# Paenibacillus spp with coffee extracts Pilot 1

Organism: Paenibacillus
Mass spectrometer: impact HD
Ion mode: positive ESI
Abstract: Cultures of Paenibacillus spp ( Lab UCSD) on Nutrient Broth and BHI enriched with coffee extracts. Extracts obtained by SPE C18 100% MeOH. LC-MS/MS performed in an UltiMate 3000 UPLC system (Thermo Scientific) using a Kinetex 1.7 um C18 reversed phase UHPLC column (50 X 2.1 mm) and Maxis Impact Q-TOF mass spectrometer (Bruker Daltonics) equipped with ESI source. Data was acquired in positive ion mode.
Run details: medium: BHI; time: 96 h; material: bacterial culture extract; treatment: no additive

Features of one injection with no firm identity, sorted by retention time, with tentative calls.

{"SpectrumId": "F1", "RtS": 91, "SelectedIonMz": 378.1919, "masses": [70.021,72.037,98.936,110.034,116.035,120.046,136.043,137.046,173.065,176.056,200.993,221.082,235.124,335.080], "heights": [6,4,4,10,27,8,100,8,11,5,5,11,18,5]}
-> Fragments with one fitting formula: 116.035 C4H6NO3+, 110.034 C4H4N3O+.

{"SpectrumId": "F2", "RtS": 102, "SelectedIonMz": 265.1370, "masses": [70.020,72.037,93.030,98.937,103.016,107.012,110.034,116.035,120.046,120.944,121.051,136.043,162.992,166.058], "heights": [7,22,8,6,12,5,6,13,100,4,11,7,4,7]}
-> Fragments with one fitting formula: 110.034 C4H4N3O+.

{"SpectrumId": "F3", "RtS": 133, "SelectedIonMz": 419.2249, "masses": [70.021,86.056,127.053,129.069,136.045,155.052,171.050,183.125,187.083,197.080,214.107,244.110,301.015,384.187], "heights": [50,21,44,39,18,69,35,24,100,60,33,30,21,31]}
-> Precursor loses H2O + NH3 to 384.187. Fragments with one fitting formula: 129.069 C10H9+.

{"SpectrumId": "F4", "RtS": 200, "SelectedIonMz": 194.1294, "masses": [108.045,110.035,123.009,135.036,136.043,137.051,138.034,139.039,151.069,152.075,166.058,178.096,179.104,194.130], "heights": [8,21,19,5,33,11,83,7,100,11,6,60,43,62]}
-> Ion formula C10H16N3O+; adduct and structure open. Some main peaks are unassigned, so the spectrum may be mixed.

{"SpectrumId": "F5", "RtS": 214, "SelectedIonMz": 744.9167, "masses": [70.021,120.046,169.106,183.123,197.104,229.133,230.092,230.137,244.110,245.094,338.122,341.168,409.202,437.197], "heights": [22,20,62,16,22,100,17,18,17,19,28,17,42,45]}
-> Unassigned.

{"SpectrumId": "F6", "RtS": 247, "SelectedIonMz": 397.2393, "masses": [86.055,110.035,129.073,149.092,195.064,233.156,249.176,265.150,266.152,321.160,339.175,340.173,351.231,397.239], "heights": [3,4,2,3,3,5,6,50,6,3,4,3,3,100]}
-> Fragments with one fitting formula: 149.092 C5H13N2O3+, 110.035 C4H4N3O+.

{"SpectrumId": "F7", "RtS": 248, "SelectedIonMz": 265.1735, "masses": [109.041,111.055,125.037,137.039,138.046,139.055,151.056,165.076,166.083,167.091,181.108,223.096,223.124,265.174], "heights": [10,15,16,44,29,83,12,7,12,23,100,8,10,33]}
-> Not annotated.
